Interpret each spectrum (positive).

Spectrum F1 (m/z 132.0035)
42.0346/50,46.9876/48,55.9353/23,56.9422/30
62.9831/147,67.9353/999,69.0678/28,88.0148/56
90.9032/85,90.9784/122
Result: Likely inorganic or metal-containing ion.

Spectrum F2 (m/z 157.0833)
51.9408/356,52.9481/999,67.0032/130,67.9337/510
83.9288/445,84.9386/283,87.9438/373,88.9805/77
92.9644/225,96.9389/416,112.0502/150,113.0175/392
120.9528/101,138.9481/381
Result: Likely inorganic or metal-containing ion.

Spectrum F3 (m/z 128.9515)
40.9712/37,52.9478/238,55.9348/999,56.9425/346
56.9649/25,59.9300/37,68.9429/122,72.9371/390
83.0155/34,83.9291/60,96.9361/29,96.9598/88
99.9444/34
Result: Likely inorganic or metal-containing ion.

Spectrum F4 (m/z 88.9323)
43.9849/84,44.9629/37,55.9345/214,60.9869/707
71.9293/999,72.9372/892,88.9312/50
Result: Likely inorganic or metal-containing ion.

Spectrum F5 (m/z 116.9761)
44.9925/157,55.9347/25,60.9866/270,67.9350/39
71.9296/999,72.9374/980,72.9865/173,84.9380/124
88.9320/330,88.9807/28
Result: Likely inorganic or metal-containing ion.

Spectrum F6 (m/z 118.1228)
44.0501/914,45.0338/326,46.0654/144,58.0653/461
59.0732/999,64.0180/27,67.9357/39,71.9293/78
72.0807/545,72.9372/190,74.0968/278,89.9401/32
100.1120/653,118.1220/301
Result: Likely N,N-Diethylethanolamine, CCN(CC)CCO (C6H15NO, [M+H]+).
Assigned peaks: 118.1220 C6H16NO+ (precursor) | 100.1120 C6H14N+ (loss of H2O) | 74.0968 C4H12N+ (loss of C2H4O) | 72.0807 C4H10N+ (loss of C2H6O) | 58.0653 C3H8N+ (loss of C3H8O) | 46.0654 C2H8N+ (loss of C4H8O) | 45.0338 C2H5O+ (loss of C4H11N) | 44.0501 C2H6N+ (loss of C4H10O)
Candidates for C6H15NO [M+H]+, with the chance of each: N,N-Diethylethanolamine, CCN(CC)CCO (0.79) | other (0.21)

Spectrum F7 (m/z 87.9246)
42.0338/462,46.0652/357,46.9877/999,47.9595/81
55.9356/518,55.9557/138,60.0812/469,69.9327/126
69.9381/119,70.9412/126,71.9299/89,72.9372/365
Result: Likely inorganic or metal-containing ion.

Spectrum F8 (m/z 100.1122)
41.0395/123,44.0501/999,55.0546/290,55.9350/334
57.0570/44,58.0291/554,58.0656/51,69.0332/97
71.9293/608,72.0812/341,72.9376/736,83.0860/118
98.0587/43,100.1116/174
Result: C6H14N+; most likely C6H13N as [M+H]+. No structure assigned.

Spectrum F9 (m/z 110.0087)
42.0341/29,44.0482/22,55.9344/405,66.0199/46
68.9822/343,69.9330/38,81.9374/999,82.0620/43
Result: Likely inorganic or metal-containing ion.

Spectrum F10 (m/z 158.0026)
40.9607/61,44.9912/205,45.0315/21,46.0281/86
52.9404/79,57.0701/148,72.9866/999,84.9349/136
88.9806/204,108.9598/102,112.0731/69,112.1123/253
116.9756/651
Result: Likely inorganic or metal-containing ion.

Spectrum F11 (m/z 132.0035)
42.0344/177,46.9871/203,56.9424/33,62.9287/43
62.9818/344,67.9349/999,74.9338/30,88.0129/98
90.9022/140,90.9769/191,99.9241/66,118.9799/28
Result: Likely inorganic or metal-containing ion.

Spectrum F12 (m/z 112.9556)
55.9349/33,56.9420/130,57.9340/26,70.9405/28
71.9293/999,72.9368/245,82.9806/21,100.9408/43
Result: Likely inorganic or metal-containing ion.

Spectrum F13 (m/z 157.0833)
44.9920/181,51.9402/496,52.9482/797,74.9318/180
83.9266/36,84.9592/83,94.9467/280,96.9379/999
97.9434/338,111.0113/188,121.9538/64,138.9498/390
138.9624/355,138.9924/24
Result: Likely inorganic or metal-containing ion.

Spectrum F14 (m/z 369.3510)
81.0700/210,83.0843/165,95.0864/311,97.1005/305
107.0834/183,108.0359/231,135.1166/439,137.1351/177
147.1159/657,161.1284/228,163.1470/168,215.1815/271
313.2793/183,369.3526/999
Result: The ion is C27H45+.

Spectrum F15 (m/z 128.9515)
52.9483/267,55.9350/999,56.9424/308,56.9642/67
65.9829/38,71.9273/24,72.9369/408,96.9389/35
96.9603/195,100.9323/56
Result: Likely inorganic or metal-containing ion.

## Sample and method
Species: Homo sapiens
MS platform: 6545 Q-TOF LC/MS
Project: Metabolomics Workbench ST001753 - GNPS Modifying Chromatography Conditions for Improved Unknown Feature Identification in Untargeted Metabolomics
Tags: GNPS
MassIVE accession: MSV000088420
